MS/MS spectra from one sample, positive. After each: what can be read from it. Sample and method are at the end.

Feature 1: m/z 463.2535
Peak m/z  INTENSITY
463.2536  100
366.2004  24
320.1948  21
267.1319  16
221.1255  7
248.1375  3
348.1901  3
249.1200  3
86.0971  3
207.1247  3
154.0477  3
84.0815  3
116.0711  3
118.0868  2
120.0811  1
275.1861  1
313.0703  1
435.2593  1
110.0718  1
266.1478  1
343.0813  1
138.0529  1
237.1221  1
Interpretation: Low-mass fragments fit 120.0811 C8H10N+, 118.0868 C5H12NO2+, 116.0711 C5H10NO2+, 86.0971 C5H12N+, 84.0815 C5H10N+. No formula scored well. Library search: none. Eluted at 256 s.

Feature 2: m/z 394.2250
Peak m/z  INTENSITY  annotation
394.2239  100  precursor
376.2128  55  C21H30NO5+
124.0397  15  C6H6NO2+
358.2018  15  C21H28NO4+
120.0813  10  C8H10N+
340.1916  9  C21H26NO3+
314.1559  9
330.2073  8  C20H28NO3+
86.0971  4  C5H12N+
312.1971  4  C20H26NO2+
189.1128  3  C9H17O4+
125.0966  3  C8H13O+
182.1176  3  C10H16NO2+
154.1230  3  C9H16NO+
305.1753  3  C18H25O4+
116.0712  3  C5H10NO2+
84.0816  3  C5H10N+
123.0555  3
314.2111  2  C20H28NO2+
323.1868  2  C18H27O5+
287.1653  2  C18H23O3+
97.1017  2  C7H13+
Interpretation: Tentative composition C21H32NO6+. Estimated probability 0.79. Eluted at 256 s.

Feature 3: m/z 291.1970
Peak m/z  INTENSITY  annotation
166.0866  100
291.1968  56  precursor
98.0606  54
273.1854  41  C18H25O2+
135.0807  38  C9H11O+
126.0553  31
109.0653  29  C7H9O+
147.1171  24  C11H15+
145.1015  21  C11H13+
131.0858  21  C10H11+
81.0706  20  C6H9+
105.0704  20  C8H9+
217.1589  18  C15H21O+
119.0860  16  C9H11+
93.0705  15  C7H9+
107.0861  14  C8H11+
245.1294  14
91.0549  13  C7H7+
95.0861  13  C7H11+
79.0550  13  C6H7+
157.1014  12  C12H13+
133.1015  12  C10H13+
161.0961  12  C11H13O+
114.1282  11
149.0965  11  C10H13O+
117.0703  11  C9H9+
159.1172  10  C12H15+
121.0653  10  C8H9O+
116.0710  9
255.1233  9
143.0857  9  C11H11+
121.1015  8  C9H13+
84.0814  8
255.1772  8
147.0808  8  C10H11O+
171.1169  7  C13H15+
Interpretation: Tentative composition C18H27O3+. Estimated probability 0.79. Eluted at 256 s.

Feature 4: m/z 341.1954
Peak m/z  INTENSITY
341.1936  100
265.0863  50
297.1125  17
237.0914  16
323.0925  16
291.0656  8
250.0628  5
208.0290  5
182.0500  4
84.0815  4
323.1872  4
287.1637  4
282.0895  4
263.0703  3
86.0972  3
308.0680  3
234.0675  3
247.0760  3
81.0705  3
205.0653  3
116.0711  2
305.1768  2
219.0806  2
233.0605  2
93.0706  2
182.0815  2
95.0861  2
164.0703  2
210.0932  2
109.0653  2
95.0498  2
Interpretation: Likely metal adduct ion. Estimated probability 0.52. Eluted at 257 s.

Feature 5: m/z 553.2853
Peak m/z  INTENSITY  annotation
100.0763  100  C5H10NO+
247.1292  66  C10H19N2O5+
213.1600  44  C11H21N2O2+
360.2168  31  C21H30NO4+
229.1188  27  C10H17N2O4+
86.0972  27  C5H12N+
241.1550  20  C12H21N2O3+
553.2796  20
169.1339  16  C9H17N2O+
388.2087  16  C17H30N3O7+
342.2030  14  C16H28N3O5+
274.1402  14  C11H20N3O5+
257.1137  11  C11H17N2O5+
116.0712  9  C5H10NO2+
195.1497  9  C11H19N2O+
239.1031  9  C11H15N2O4+
203.1027  9  C8H15N2O4+
370.1981  8  C17H28N3O6+
82.0658  7  C5H8N+
84.0815  7  C5H10N+
112.1126  7  C7H14N+
316.1874  7  C14H26N3O5+
211.1078  6  C10H15N2O3+
213.1275  6  C15H17O+
197.1289  6  C10H17N2O2+
146.0815  6  C6H12NO3+
145.0970  5  C6H13N2O2+
406.2344  5  C21H32N3O5+
127.0872  5  C6H11N2O+
279.1709  4  C15H23N2O3+
Interpretation: Tentative composition C26H41N4O9+. Estimated probability 0.50. Eluted at 257 s.

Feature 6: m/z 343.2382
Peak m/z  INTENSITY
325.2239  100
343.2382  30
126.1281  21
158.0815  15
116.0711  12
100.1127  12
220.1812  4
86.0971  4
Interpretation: Low-mass fragments fit 126.1281 C8H16N+, 116.0711 C5H10NO2+, 100.1127 C6H14N+. No formula scored well. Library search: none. Eluted at 258 s.

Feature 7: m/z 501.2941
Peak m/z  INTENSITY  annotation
245.1498  100  C11H21N2O4+
273.1448  72  C12H21N2O5+
132.0659  59  C5H10NO3+
86.0971  46  C5H12N+
116.0711  27  C5H10NO2+
229.1550  20  C11H21N2O3+
386.2293  9  C18H32N3O6+
84.0815  8  C5H10N+
159.0766  6  C6H11N2O3+
86.0608  5  C4H8NO+
Interpretation: Tentative composition C23H41N4O8+. Estimated probability 0.73. Eluted at 259 s.

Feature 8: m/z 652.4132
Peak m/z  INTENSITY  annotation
89.0604  100  C4H9O2+
133.0863  66  C6H13O3+
177.1127  19  C8H17O4+
87.0448  13  C4H7O2+
116.0711  7
86.0970  7
213.1231  6
84.0816  5
635.3824  4
131.0709  4  C6H11O3+
Interpretation: Tentative composition C28H62NO15+. Estimated probability 0.90. Eluted at 259 s.

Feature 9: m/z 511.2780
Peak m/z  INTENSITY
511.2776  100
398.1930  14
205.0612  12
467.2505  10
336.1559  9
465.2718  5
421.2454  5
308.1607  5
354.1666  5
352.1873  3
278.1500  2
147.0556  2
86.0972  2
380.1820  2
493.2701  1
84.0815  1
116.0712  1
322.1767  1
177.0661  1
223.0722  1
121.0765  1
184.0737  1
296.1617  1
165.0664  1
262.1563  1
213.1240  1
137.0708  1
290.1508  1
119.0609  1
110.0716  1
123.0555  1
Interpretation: Losses from the precursor: CH2O2 to 465.2718. Low-mass fragments fit 121.0765 C7H9N2+, 119.0609 C7H7N2+, 116.0712 C5H10NO2+, 86.0972 C5H12N+, 84.0815 C5H10N+. Candidate ion formulas, none certain: C24H39N4O8+ (97% of fragment height). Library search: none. Eluted at 260 s.

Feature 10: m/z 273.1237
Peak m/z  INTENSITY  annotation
273.1237  100  precursor
84.0815  70  C5H10N+
256.1335  54
162.0552  25  C9H8NO2+
168.0810  20  C12H10N+
196.1124  20  C14H14N+
200.1437  10
210.1281  8
130.0654  6  C9H8N+
214.0863  6  C13H12NO2+
144.0811  5  C10H10N+
188.0708  4  C11H10NO2+
Interpretation: Likely formula C15H16N2O3 ([M+H]+, ion C15H17N2O3+). A better scan would help confirm this. Estimated probability 0.82. Eluted at 260 s.
Candidates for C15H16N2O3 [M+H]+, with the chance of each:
  0.12 N-(2-oxochromen-6-yl)piperidine-2-carboxamide, O=C(Nc1ccc2oc(=O)ccc2c1)C1CCCCN1
  0.03 1-amino-N-(2-oxochromen-6-yl)cyclopentane-1-carboxamide, NC1(C(=O)Nc2ccc3oc(=O)ccc3c2)CCCC1
  0.85 other

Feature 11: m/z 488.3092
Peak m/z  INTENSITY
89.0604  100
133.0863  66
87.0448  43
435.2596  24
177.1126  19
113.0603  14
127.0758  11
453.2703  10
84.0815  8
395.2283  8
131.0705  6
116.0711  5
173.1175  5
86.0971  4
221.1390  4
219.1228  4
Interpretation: Low-mass fragments fit 133.0863 C6H13O3+, 127.0758 C7H11O2+, 113.0603 C6H9O2+, 89.0604 C4H9O2+, 87.0448 C4H7O2+, 84.0815 C5H10N+. Candidate ion formulas, none certain: C21H46NO11+ (100% of fragment height). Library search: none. Eluted at 260 s.

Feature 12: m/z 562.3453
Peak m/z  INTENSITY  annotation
89.0604  100  C4H9O2+
133.0863  62  C6H13O3+
87.0448  30  C4H7O2+
113.0602  24  C6H9O2+
177.1125  17  C8H17O4+
527.3070  12  C24H47O12+
131.0707  6  C6H11O3+
175.0970  6  C8H15O4+
213.1238  4
Interpretation: Tentative composition C24H52NO13+. Estimated probability 0.66. Eluted at 261 s.
Candidates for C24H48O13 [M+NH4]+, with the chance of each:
  0.26 O=CCOCCOCCOCCOCCOCCOCCOCCOCCOCCOCCOCCO
  0.04 COC(=O)CCOCCOCCOCCOCCOCCOCCOCCOCCOCCOCCO
  0.70 other

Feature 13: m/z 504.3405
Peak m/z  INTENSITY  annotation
89.0604  100  C4H9O2+
133.0863  64  C6H13O3+
87.0448  21  C4H7O2+
177.1126  18  C8H17O4+
131.0707  7  C6H11O3+
Interpretation: Tentatively OCCOCCOCCOCCOCCCCOCCOCCOCCOCCOCCO or a related isomer (C22H46O11, [M+NH4]+). Estimated probability 0.51. Eluted at 262 s.
Candidates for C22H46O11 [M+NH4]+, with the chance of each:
  0.12 CC(O)COC(C)COCCOCCOCCOCCOCCOCCOCCOCCO (in silico)
  0.04 OCCOCCOCCOCCOCCCCOCCOCCOCCOCCOCCO
  0.03 CC(CO)OCC(C)OCCOCCOCCOCCOCCOCCOCCOCCO (in silico)
  0.81 other

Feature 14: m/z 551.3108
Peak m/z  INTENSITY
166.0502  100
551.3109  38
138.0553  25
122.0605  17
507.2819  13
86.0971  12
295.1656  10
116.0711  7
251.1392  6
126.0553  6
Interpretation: Low-mass fragments fit 138.0553 C7H8NO2+, 126.0553 C6H8NO2+, 122.0605 C7H8NO+, 116.0711 C5H10NO2+, 86.0971 C5H12N+. No formula scored well. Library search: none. Eluted at 262 s.

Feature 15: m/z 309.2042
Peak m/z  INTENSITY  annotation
117.0551  100  C5H9O3+
81.0706  25  C6H9+
291.1956  24  C18H27O3+
109.0653  21  C7H9O+
153.0410  16
273.1852  13  C18H25O2+
93.0705  11  C7H9+
79.0550  10  C6H7+
123.0809  8  C8H11O+
95.0498  8  C6H7O+
107.0861  8  C8H11+
95.0861  8  C7H11+
121.1016  7  C9H13+
125.0965  7  C8H13O+
99.0810  6  C6H11O+
105.0704  6  C8H9+
119.0859  6  C9H11+
97.1018  6  C7H13+
145.1014  6  C11H13+
133.1015  5  C10H13+
163.1118  5  C11H15O+
131.0859  5  C10H11+
149.0966  5  C10H13O+
137.0963  5  C9H13O+
91.0549  5  C7H7+
109.1017  5  C8H13+
97.0654  5  C6H9O+
135.1171  4  C10H15+
85.0655  4  C5H9O+
135.0809  4  C9H11O+
Interpretation: Tentative composition C18H29O4+. Estimated probability 0.74. Eluted at 263 s.

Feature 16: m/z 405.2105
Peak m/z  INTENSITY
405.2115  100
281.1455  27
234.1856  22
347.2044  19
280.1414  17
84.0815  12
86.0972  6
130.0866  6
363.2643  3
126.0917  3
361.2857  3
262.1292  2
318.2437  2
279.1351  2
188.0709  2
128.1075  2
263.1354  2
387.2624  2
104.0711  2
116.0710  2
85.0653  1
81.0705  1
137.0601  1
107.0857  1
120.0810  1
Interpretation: Low-mass fragments fit 130.0866 C6H12NO2+, 128.1075 C7H14NO+, 126.0917 C7H12NO+, 116.0710 C5H10NO2+, 104.0711 C4H10NO2+, 86.0972 C5H12N+, 85.0653 C5H9O+, 84.0815 C5H10N+. No formula scored well. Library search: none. Eluted at 264 s.

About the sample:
Sample origin: Mus musculus
MS platform: Q Exactive
Study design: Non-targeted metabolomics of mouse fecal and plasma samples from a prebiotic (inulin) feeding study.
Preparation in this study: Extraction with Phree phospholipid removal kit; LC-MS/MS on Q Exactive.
Extract: Phree phospholipid removal kit
Treatment: inulin prebiotic
Material: feces
Dataset: Plasma and Fecal Samples
